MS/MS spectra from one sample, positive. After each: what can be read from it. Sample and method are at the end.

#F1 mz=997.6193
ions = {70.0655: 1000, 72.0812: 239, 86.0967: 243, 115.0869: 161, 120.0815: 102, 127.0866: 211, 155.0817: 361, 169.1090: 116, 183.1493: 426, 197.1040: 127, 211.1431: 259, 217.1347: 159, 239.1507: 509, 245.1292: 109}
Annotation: Ion formula probably C49H81N12O10+. It comes off at 3.7 min.
Peak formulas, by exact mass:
m/z 70.0655 C4H8N+
m/z 72.0812 C4H10N+
m/z 86.0967 C5H12N+
m/z 115.0869 C5H11N2O+
m/z 120.0815 C8H10N+
m/z 127.0866 C6H11N2O+
m/z 155.0817 C7H11N2O2+
m/z 169.1090 C7H13N4O+
m/z 183.1493 C10H19N2O+
m/z 197.1040 C8H13N4O2+
m/z 211.1431 C9H17N5O+•
m/z 217.1347 C13H17N2O+
m/z 239.1507 C11H19N4O2+
m/z 245.1292 C14H17N2O2+

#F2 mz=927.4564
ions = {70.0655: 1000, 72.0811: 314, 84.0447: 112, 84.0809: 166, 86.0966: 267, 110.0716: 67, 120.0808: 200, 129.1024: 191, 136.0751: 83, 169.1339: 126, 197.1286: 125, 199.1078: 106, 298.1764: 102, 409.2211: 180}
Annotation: Ion formula probably C46H64N8NaO11+. This ion alone may not settle the call. It comes off at 3.9 min.
Peak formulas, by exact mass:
m/z 70.0655 C4H8N+
m/z 72.0811 C4H10N+
m/z 84.0447 C4H6NO+
m/z 84.0809 C5H10N+
m/z 86.0966 C5H12N+
m/z 110.0716 C5H8N3+
m/z 120.0808 C8H10N+
m/z 129.1024 C6H13N2O+
m/z 136.0751 C8H10NO+
m/z 169.1339 C9H17N2O+
m/z 197.1286 C10H17N2O2+
m/z 199.1078 C9H15N2O3+

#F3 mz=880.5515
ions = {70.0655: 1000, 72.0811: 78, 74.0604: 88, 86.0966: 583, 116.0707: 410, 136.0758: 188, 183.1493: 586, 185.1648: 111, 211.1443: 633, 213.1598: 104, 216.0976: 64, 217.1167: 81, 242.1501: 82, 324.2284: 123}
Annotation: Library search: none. No confident formula. Low-mass fragments fit 136.0758 C8H10NO+, 116.0707 C5H10NO2+, 86.0966 C5H12N+, 74.0604 C3H8NO+, 72.0811 C4H10N+, 70.0655 C4H8N+. Often a marker: 136.0758 (tyrosine immonium), 86.0966 (leucine or isoleucine immonium), 70.0655 (proline immonium); isomers are possible. It comes off at 3.8 min.

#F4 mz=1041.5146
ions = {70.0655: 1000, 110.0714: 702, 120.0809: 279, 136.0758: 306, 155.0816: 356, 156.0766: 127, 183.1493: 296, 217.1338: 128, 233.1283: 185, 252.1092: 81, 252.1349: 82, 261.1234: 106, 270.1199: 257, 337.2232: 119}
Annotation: Tentatively CCC(C)C(NC(=O)C1CCCN1C(=O)CNC(=O)C1CCCN1C(=O)C(Cc1ccccc1)NC(=O)C1CCCN1C(=O)C(N)Cc1ccc(O)cc1)C(=O)NC(Cc1cnc[nH]1)C(=O)NC(CC(N)=O)C(=O)O or a related isomer (C51H68N12O12, [M+H]+). It comes off at 3.0 min.
Candidates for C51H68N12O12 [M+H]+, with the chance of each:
CCC(C)C(NC(=O)C1CCCN1C(=O)CNC(=O)C1CCCN1C(=O)C(Cc1ccccc1)NC(=O)C1CCCN1C(=O)C(N)Cc1ccc(O)cc1)C(=O)NC(Cc1cnc[nH]1)C(=O)NC(CC(N)=O)C(=O)O, p=0.11
not listed, p=0.89
Peak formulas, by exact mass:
m/z 70.0655 C4H8N+
m/z 110.0714 C5H8N3+
m/z 120.0809 C8H10N+
m/z 136.0758 C8H10NO+
m/z 155.0816 C7H11N2O2+
m/z 156.0766 C6H10N3O2+
m/z 183.1493 C10H19N2O+
m/z 217.1338 C13H17N2O+
m/z 233.1283 C13H17N2O2+
m/z 252.1092 C10H14N5O3+
m/z 252.1349 C12H18N3O3+
m/z 261.1234 C14H17N2O3+
m/z 270.1199 C10H16N5O4+

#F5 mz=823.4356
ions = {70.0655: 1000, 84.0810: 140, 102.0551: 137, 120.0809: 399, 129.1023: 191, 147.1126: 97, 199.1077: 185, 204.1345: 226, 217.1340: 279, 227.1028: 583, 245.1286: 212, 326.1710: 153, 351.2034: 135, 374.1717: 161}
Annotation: Ion formula probably C41H59N8O10+. This spectrum alone may not be enough to confirm it. It comes off at 3.1 min.
Peak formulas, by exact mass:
m/z 70.0655 C4H8N+
m/z 84.0810 C5H10N+
m/z 102.0551 C4H8NO2+
m/z 120.0809 C8H10N+
m/z 129.1023 C6H13N2O+
m/z 147.1126 C6H15N2O2+
m/z 199.1077 C9H15N2O3+
m/z 204.1345 C8H18N3O3+
m/z 217.1340 C13H17N2O+
m/z 227.1028 C10H15N2O4+
m/z 245.1286 C14H17N2O2+
m/z 326.1710 C15H24N3O5+

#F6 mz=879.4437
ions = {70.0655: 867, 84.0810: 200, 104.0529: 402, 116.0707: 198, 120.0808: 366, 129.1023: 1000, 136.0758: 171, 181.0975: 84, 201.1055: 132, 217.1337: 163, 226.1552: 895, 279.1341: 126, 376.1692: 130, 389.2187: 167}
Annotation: Ion formula probably C44H63N8O9S+. It comes off at 3.1 min.
Candidates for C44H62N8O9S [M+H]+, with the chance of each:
CSCCC(N)C(=O)N1CCCC1C(=O)NC(Cc1ccccc1)C(=O)N1CCCC1C(=O)NC(CCCCN)C(=O)NC(Cc1ccc(O)cc1)C(=O)N1CCCC1C(=O)O, p=0.22
not listed, p=0.78
Peak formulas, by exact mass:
m/z 70.0655 C4H8N+
m/z 84.0810 C5H10N+
m/z 104.0529 C4H10NS+
m/z 116.0707 C5H10NO2+
m/z 120.0808 C8H10N+
m/z 129.1023 C6H13N2O+
m/z 136.0758 C8H10NO+
m/z 217.1337 C13H17N2O+
m/z 226.1552 C11H20N3O2+

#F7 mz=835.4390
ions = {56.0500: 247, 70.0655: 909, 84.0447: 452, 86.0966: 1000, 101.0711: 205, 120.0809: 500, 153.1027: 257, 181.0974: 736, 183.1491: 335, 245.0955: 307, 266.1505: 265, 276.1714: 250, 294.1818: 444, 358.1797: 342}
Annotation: Ion formula probably C47H59N6O8+. It comes off at 3.5 min.
Peak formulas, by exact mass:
m/z 56.0500 C3H6N+
m/z 70.0655 C4H8N+
m/z 84.0447 C4H6NO+
m/z 86.0966 C5H12N+
m/z 101.0711 C4H9N2O+
m/z 120.0809 C8H10N+
m/z 153.1027 C8H13N2O+
m/z 181.0974 C9H13N2O2+
m/z 183.1491 C10H19N2O+
m/z 245.0955 C18H13O+
m/z 266.1505 C13H20N3O3+
m/z 276.1714 C15H22N3O2+
m/z 294.1818 C15H24N3O3+
m/z 358.1797 C24H24NO2+

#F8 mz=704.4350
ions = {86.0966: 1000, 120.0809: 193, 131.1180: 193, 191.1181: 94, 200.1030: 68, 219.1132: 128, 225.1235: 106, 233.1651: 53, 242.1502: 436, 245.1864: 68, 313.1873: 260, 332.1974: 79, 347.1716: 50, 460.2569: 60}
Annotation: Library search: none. Formula candidates: C35H58N7O8+ (score 0.10, explains 100%). Low-mass fragments fit 131.1180 C6H15N2O+, 120.0809 C8H10N+, 86.0966 C5H12N+. Often a marker: 120.0809 (phenylalanine immonium), 86.0966 (leucine or isoleucine immonium); isomers are possible. It comes off at 3.9 min.

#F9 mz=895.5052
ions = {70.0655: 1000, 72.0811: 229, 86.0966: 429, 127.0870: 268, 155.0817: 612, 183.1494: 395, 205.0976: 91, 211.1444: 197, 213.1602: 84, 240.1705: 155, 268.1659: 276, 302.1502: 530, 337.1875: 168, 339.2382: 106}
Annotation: Tentatively CCC(C)C(NC(=O)C1CCCN1C(=O)CN)C(=O)NC(C(=O)NC(CC(C)C)C(=O)NC(CC(N)=O)C(=O)N1CCCC1C(=O)NC(Cc1c[nH]c2ccccc12)C(=O)O)C(C)C or a related isomer (C44H66N10O10, [M+H]+). It comes off at 3.8 min.
Peak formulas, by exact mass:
m/z 70.0655 C4H8N+
m/z 72.0811 C4H10N+
m/z 86.0966 C5H12N+
m/z 127.0870 C6H11N2O+
m/z 155.0817 C7H11N2O2+
m/z 183.1494 C10H19N2O+
m/z 205.0976 C11H13N2O2+
m/z 211.1444 C11H19N2O2+
m/z 213.1602 C11H21N2O2+
m/z 240.1705 C12H22N3O2+
m/z 268.1659 C13H22N3O3+
m/z 302.1502 C16H20N3O3+
m/z 337.1875 C16H25N4O4+
m/z 339.2382 C16H35O7+

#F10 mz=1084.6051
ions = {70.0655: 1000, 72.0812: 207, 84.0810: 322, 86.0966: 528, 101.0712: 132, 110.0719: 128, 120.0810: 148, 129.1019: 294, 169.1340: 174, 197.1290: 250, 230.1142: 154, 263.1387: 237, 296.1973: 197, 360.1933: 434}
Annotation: Ion formula probably C52H82N11O14+. It comes off at 3.7 min.
Peak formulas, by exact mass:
m/z 70.0655 C4H8N+
m/z 72.0812 C4H10N+
m/z 84.0810 C5H10N+
m/z 86.0966 C5H12N+
m/z 101.0712 C4H9N2O+
m/z 110.0719 C5H8N3+
m/z 120.0810 C8H10N+
m/z 129.1019 C6H13N2O+
m/z 169.1340 C9H17N2O+
m/z 197.1290 C10H17N2O2+
m/z 263.1387 C14H19N2O3+
m/z 296.1973 C15H26N3O3+

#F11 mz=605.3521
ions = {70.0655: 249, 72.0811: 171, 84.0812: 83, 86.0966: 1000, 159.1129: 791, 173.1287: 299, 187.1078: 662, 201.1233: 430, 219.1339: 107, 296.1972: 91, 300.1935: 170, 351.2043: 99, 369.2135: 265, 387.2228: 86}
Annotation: Tentatively CC(C)CC(NC(=O)C(CO)NC(=O)C(CC(C)C)NC(=O)C(NC(=O)C(N)CO)C(C)C)C(=O)NC(CO)C(=O)O or a related isomer (C26H48N6O10, [M+H]+). It comes off at 3.0 min.
Candidates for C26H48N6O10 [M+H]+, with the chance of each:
CC(C)CC(NC(=O)C(CO)NC(=O)C(CC(C)C)NC(=O)C(NC(=O)C(N)CO)C(C)C)C(=O)NC(CO)C(=O)O, p=0.17
not listed, p=0.83
Peak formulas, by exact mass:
m/z 70.0655 C4H8N+
m/z 72.0811 C4H10N+
m/z 84.0812 C5H10N+
m/z 86.0966 C5H12N+
m/z 159.1129 C7H15N2O2+
m/z 173.1287 C8H17N2O2+
m/z 187.1078 C8H15N2O3+
m/z 201.1233 C9H17N2O3+
m/z 219.1339 C9H19N2O4+
m/z 296.1972 C15H26N3O3+
m/z 387.2228 C16H35O10+

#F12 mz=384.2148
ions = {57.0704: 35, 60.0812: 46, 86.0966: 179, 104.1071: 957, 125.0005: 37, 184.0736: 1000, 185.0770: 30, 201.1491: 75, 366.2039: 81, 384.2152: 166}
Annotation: Tentatively the lipid LPC 8:0 (C16H34NO7P, [M+H]+). It comes off at 3.7 min.
Peak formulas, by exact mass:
m/z 60.0812 C3H10N+
m/z 86.0966 C5H12N+
m/z 104.1071 C5H14NO+
m/z 184.0736 C5H15NO4P+
m/z 201.1491 C11H21O3+
m/z 366.2039 C16H33NO6P+
m/z 384.2152 C16H35NO7P+ (precursor)

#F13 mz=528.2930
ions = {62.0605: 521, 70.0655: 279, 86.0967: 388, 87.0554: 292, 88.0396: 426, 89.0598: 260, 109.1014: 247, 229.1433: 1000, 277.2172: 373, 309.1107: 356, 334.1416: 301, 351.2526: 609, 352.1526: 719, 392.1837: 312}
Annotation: Ion formula probably C23H47NO10P+. It comes off at 3.8 min.
Peak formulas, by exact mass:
m/z 62.0605 C2H8NO+
m/z 70.0655 C4H8N+
m/z 86.0967 C5H12N+
m/z 88.0396 C3H6NO2+
m/z 89.0598 C4H9O2+
m/z 109.1014 C8H13+
m/z 229.1433 C12H21O4+
m/z 277.2172 C18H29O2+
m/z 309.1107 C12H22O7P+
m/z 351.2526 C21H35O4+
m/z 352.1526 C14H27NO7P+

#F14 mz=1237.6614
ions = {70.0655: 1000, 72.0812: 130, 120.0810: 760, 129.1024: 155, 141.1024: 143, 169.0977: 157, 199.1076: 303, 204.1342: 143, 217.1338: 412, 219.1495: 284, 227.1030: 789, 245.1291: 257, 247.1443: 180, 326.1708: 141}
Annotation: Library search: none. No confident formula. Low-mass fragments fit 169.0977 C8H13N2O2+, 141.1024 C7H13N2O+, 129.1024 C6H13N2O+, 120.0810 C8H10N+, 72.0812 C4H10N+, 70.0655 C4H8N+. Often a marker: 120.0810 (phenylalanine immonium), 70.0655 (proline immonium); isomers are possible. It comes off at 3.7 min.

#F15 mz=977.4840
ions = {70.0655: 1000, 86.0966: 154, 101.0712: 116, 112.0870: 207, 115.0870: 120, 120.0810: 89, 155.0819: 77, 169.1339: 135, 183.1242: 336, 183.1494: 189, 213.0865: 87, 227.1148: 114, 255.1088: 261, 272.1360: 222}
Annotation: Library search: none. No confident formula. Low-mass fragments fit 169.1339 C9H17N2O+, 155.0819 C7H11N2O2+, 120.0810 C8H10N+, 115.0870 C5H11N2O+, 112.0870 C5H10N3+, 101.0712 C4H9N2O+, 86.0966 C5H12N+, 70.0655 C4H8N+. Often a marker: 86.0966 (leucine or isoleucine immonium), 70.0655 (proline immonium); isomers are possible. It comes off at 3.1 min.

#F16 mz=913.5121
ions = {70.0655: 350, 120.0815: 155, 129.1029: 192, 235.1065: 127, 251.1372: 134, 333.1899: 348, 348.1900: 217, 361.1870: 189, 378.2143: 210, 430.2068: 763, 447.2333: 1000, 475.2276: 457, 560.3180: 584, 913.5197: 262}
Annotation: Tentatively CCC(C)C(NC(=O)C(CC(N)=O)NC(=O)C(CCC(N)=O)NC(=O)C1CCCN1C(=O)C(N)CC(C)C)C(=O)N1CCCC1C(=O)N1CCCC1C(=O)NC(CC(C)C)C(=O)O or a related isomer (C42H70N10O11, [M+Na]+). This ion alone may not settle the call. It comes off at 3.3 min.
Peak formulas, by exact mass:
m/z 70.0655 C4H8N+
m/z 120.0815 C8H10N+
m/z 129.1029 C6H13N2O+
m/z 913.5197 C42H70N10NaO11+ (precursor)

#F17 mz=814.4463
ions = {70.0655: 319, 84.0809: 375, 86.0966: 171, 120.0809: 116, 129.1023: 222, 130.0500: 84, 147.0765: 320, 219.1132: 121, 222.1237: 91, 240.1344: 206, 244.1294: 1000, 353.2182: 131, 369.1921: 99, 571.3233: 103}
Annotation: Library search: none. No confident formula. Low-mass fragments fit 147.0765 C5H11N2O3+, 130.0500 C5H8NO3+, 129.1023 C6H13N2O+, 120.0809 C8H10N+, 86.0966 C5H12N+, 84.0809 C5H10N+, 70.0655 C4H8N+. Often a marker: 86.0966 (leucine or isoleucine immonium), 84.0809 (lysine or pipecolate immonium), 70.0655 (proline immonium); isomers are possible. It comes off at 3.1 min.

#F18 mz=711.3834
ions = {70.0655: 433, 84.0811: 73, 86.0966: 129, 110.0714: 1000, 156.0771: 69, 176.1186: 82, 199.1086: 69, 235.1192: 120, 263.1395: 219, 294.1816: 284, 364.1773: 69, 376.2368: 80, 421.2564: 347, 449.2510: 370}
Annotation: Ion formula probably C35H51N8O8+. It comes off at 3.0 min.
Peak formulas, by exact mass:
m/z 70.0655 C4H8N+
m/z 84.0811 C5H10N+
m/z 86.0966 C5H12N+
m/z 110.0714 C5H8N3+
m/z 156.0771 C6H10N3O2+
m/z 176.1186 C10H14N3+
m/z 199.1086 C9H15N2O3+
m/z 235.1192 C11H15N4O2+
m/z 263.1395 C14H19N2O3+
m/z 294.1816 C15H24N3O3+
m/z 364.1773 C20H22N5O2+
m/z 421.2564 C20H33N6O4+
m/z 449.2510 C21H33N6O5+

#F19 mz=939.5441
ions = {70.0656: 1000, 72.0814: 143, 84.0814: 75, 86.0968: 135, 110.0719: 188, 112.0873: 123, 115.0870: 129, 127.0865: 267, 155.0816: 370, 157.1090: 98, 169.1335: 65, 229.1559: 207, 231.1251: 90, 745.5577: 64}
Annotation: Ion formula probably C45H71N12O10+. It comes off at 3.3 min.
Peak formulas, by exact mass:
m/z 70.0656 C4H8N+
m/z 72.0814 C4H10N+
m/z 84.0814 C5H10N+
m/z 86.0968 C5H12N+
m/z 110.0719 C5H8N3+
m/z 112.0873 C5H10N3+
m/z 115.0870 C5H11N2O+
m/z 127.0865 C6H11N2O+
m/z 155.0816 C7H11N2O2+
m/z 157.1090 C6H13N4O+
m/z 169.1335 C9H17N2O+
m/z 229.1559 C11H21N2O3+
m/z 231.1251 C12H15N4O+

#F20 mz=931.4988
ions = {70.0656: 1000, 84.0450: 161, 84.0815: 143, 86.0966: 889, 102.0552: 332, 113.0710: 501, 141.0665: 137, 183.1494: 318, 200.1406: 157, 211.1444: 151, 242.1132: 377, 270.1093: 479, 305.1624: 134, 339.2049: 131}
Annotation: Ion formula probably C42H67N12O12+. It comes off at 3.5 min.
Candidates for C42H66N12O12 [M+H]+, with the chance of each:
CC(C)CC(NC(=O)C(CCCN=C(N)N)NC(=O)C1CCCN1C(=O)C(NC(=O)C(Cc1ccccc1)NC(=O)C(CO)NC(=O)C(NC(=O)C1CCC(=O)N1)C(C)O)C(C)O)C(N)=O, p=0.39
not listed, p=0.61
Peak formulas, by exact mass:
m/z 70.0656 C4H8N+
m/z 84.0450 C4H6NO+
m/z 84.0815 C5H10N+
m/z 86.0966 C5H12N+
m/z 102.0552 C4H8NO2+
m/z 113.0710 C5H9N2O+
m/z 141.0665 C6H9N2O2+
m/z 183.1494 C10H19N2O+
m/z 211.1444 C11H19N2O2+
m/z 242.1132 C10H16N3O4+
m/z 305.1624 C17H23NO4+•
m/z 339.2049 C17H23N8+

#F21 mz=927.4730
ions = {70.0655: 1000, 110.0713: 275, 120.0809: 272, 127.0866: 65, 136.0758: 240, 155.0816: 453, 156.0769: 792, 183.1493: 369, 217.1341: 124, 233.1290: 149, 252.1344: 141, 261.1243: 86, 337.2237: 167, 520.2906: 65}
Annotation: Tentatively CCC(C)C(NC(=O)C1CCCN1C(=O)CNC(=O)C1CCCN1C(=O)C(Cc1ccccc1)NC(=O)C1CCCN1C(=O)C(N)Cc1ccc(O)cc1)C(=O)NC(Cc1cnc[nH]1)C(=O)O or a related isomer (C47H62N10O10, [M+H]+). It comes off at 3.1 min.
Candidates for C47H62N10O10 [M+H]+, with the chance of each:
CCC(C)C(NC(=O)C1CCCN1C(=O)CNC(=O)C1CCCN1C(=O)C(Cc1ccccc1)NC(=O)C1CCCN1C(=O)C(N)Cc1ccc(O)cc1)C(=O)NC(Cc1cnc[nH]1)C(=O)O, p=0.36
not listed, p=0.64
Peak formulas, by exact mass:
m/z 70.0655 C4H8N+
m/z 110.0713 C5H8N3+
m/z 120.0809 C8H10N+
m/z 127.0866 C6H11N2O+
m/z 136.0758 C8H10NO+
m/z 155.0816 C7H11N2O2+
m/z 156.0769 C6H10N3O2+
m/z 183.1493 C10H19N2O+
m/z 217.1341 C13H17N2O+
m/z 233.1290 C13H17N2O2+
m/z 252.1344 C12H18N3O3+
m/z 261.1243 C14H17N2O3+
m/z 337.2237 C17H29N4O3+
m/z 520.2906 C28H42NO8+

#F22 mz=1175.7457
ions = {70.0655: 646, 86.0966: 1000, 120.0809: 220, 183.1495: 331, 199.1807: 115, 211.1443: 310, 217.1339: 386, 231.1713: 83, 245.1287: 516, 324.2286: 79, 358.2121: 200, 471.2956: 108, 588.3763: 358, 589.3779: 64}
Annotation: Tentatively CCC(C)C(NC(=O)C1CCCN1C(=O)C(N)Cc1ccccc1)C(=O)NC(CC(C)C)C(=O)NC(C(=O)O)C(C)C or a related isomer (C31H49N5O6, [2M+H]+). Likely class: Polypeptides. This ion alone may not settle the call. It comes off at 3.8 min.
Peak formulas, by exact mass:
m/z 70.0655 C4H8N+
m/z 86.0966 C5H12N+
m/z 120.0809 C8H10N+
m/z 183.1495 C10H19N2O+
m/z 199.1807 C11H23N2O+
m/z 211.1443 C11H19N2O2+
m/z 217.1339 C13H17N2O+
m/z 231.1713 C11H23N2O3+
m/z 245.1287 C14H17N2O2+
m/z 324.2286 C17H30N3O3+
m/z 358.2121 C20H28N3O3+

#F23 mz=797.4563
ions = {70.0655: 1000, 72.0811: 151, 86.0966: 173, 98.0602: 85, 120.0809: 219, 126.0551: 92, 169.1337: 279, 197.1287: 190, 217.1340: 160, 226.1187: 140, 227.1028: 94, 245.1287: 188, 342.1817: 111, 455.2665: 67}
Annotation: C40H61N8O9+; most likely C40H60N8O9 as [M+H]+. No structure assigned. It comes off at 3.5 min.
Candidates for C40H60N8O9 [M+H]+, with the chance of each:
CC(C)CC(NC(=O)C(Cc1ccccc1)NC(=O)C1CCCN1C(=O)C1CCCN1C(=O)C(N)C(C)C)C(=O)NC(CCC(N)=O)C(=O)N1CCCC1C(=O)O, p=0.48
not listed, p=0.52
Peak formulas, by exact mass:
m/z 70.0655 C4H8N+
m/z 72.0811 C4H10N+
m/z 86.0966 C5H12N+
m/z 98.0602 C5H8NO+
m/z 120.0809 C8H10N+
m/z 126.0551 C6H8NO2+
m/z 169.1337 C9H17N2O+
m/z 197.1287 C10H17N2O2+
m/z 217.1340 C13H17N2O+
m/z 226.1187 C10H16N3O3+
m/z 227.1028 C10H15N2O4+
m/z 245.1287 C14H17N2O2+
m/z 342.1817 C19H24N3O3+

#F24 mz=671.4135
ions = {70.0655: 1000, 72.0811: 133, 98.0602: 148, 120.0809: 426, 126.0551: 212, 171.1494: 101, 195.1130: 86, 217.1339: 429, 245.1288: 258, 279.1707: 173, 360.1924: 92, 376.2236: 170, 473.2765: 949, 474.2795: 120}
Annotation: Tentatively CC(C)CC(NC(=O)C(Cc1ccccc1)NC(=O)C1CCCN1C(=O)C1CCCN1C(=O)C(NC(=O)C(N)C(C)C)C(C)C)C(=O)O or a related isomer (C35H54N6O7, [M+H]+). It comes off at 3.7 min.
Candidates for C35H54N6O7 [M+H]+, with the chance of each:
CC(C)CC(NC(=O)C(Cc1ccccc1)NC(=O)C1CCCN1C(=O)C1CCCN1C(=O)C(NC(=O)C(N)C(C)C)C(C)C)C(=O)O, p=0.61
CCC(C)C(NC(=O)C(Cc1ccccc1)NC(=O)C1CCCN1C(=O)C1CCCN1C(=O)C(NC(=O)C(N)C(C)C)C(C)C)C(=O)O (in silico), p=0.04
not listed, p=0.35
Peak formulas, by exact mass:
m/z 70.0655 C4H8N+
m/z 72.0811 C4H10N+
m/z 98.0602 C5H8NO+
m/z 120.0809 C8H10N+
m/z 126.0551 C6H8NO2+
m/z 171.1494 C9H19N2O+
m/z 195.1130 C10H15N2O2+
m/z 217.1339 C13H17N2O+
m/z 245.1288 C14H17N2O2+
m/z 279.1707 C15H23N2O3+
m/z 360.1924 C19H26N3O4+
m/z 376.2236 C20H30N3O4+
m/z 473.2765 C25H37N4O5+

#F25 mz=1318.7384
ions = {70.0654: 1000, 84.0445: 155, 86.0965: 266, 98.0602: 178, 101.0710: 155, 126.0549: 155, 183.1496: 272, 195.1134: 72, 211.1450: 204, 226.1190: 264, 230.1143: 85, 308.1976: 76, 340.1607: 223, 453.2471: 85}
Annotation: Ion formula probably C59H105ClN13O18+. It comes off at 3.2 min.
Peak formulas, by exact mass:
m/z 70.0654 C4H8N+
m/z 84.0445 C4H6NO+
m/z 86.0965 C5H12N+
m/z 98.0602 C5H8NO+
m/z 101.0710 C4H9N2O+
m/z 183.1496 C10H19N2O+
m/z 195.1134 C10H15N2O2+
m/z 211.1450 C11H19N2O2+
m/z 308.1976 C16H26N3O3+

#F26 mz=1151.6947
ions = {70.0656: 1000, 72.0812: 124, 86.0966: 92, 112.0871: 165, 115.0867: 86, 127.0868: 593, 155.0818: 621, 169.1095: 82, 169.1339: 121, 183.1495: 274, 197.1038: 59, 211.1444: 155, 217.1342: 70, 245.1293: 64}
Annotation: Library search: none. No confident formula. Low-mass fragments fit 169.1339 C9H17N2O+, 155.0818 C7H11N2O2+, 127.0868 C6H11N2O+, 115.0867 C5H11N2O+, 112.0871 C5H10N3+, 86.0966 C5H12N+, 72.0812 C4H10N+, 70.0656 C4H8N+. Often a marker: 70.0656 (proline immonium); isomers are possible. It comes off at 3.7 min.

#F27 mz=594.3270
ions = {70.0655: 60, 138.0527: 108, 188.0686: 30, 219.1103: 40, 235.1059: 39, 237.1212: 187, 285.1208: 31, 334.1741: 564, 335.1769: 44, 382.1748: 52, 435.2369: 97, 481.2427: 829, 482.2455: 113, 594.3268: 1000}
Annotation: Tentatively CC(C)CC(NC(=O)C(Cc1ccccc1)NC(=O)C1CCCN1C(=O)C1CCCN1C(=O)C(N)C(C)C)C(=O)O or a related isomer (C30H45N5O6, [M+Na]+). It comes off at 3.5 min.
Candidates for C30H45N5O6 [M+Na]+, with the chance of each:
CC(C)CC(NC(=O)C(Cc1ccccc1)NC(=O)C1CCCN1C(=O)C1CCCN1C(=O)C(N)C(C)C)C(=O)O, p=0.37
CCC(C)C(NC(=O)C(Cc1ccccc1)NC(=O)C1CCCN1C(=O)C1CCCN1C(=O)C(N)C(C)C)C(=O)O (in silico), p=0.07
not listed, p=0.56
Peak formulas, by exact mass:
m/z 70.0655 C4H8N+
m/z 138.0527 C5H9NNaO2+
m/z 219.1103 C10H16N2NaO2+
m/z 235.1059 C10H16N2NaO3+
m/z 237.1212 C10H18N2NaO3+
m/z 334.1741 C15H25N3NaO4+
m/z 382.1748 C19H25N3NaO4+
m/z 435.2369 C23H32N4NaO3+
m/z 481.2427 C24H34N4NaO5+
m/z 594.3268 C30H45N5NaO6+ (precursor)

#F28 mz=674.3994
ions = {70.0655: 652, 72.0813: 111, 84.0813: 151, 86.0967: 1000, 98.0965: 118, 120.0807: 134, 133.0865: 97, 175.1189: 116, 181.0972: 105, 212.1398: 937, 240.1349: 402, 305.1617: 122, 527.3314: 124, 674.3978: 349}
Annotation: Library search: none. No confident formula. Low-mass fragments fit 133.0865 C6H13O3+, 120.0807 C8H10N+, 98.0965 C6H12N+, 86.0967 C5H12N+, 84.0813 C5H10N+, 72.0813 C4H10N+, 70.0655 C4H8N+. Often a marker: 86.0967 (leucine or isoleucine immonium), 84.0813 (lysine or pipecolate immonium), 70.0655 (proline immonium); isomers are possible. It comes off at 3.6 min.

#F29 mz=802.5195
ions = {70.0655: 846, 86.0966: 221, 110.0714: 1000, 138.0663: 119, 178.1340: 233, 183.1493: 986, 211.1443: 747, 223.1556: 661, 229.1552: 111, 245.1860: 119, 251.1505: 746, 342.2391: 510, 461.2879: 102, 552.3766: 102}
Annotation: Tentatively CC(C)CC(NC(=O)C(CC(C)C)NC(=O)C1CCCN1C(=O)C(CC(C)C)NC(=O)C1CCCN1C(=O)C(CC(C)C)NC(=O)C(N)Cc1cnc[nH]1)C(=O)O or a related isomer (C40H67N9O8, [M+H]+). It comes off at 3.8 min.
Peak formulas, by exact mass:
m/z 70.0655 C4H8N+
m/z 86.0966 C5H12N+
m/z 110.0714 C5H8N3+
m/z 138.0663 C6H8N3O+
m/z 178.1340 C10H16N3+
m/z 183.1493 C10H19N2O+
m/z 211.1443 C11H19N2O2+
m/z 223.1556 C11H19N4O+
m/z 229.1552 C11H21N2O3+
m/z 245.1860 C12H25N2O3+
m/z 251.1505 C12H19N4O2+
m/z 342.2391 C17H32N3O4+
m/z 461.2879 C23H37N6O4+

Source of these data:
MS platform: Q Exactive
Preparation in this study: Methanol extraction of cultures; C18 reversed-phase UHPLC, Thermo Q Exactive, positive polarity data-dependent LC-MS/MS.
Run type: medium control
Data set: Cheese culture extracts 20190516
Keywords: cheese, bacteria, siderophore
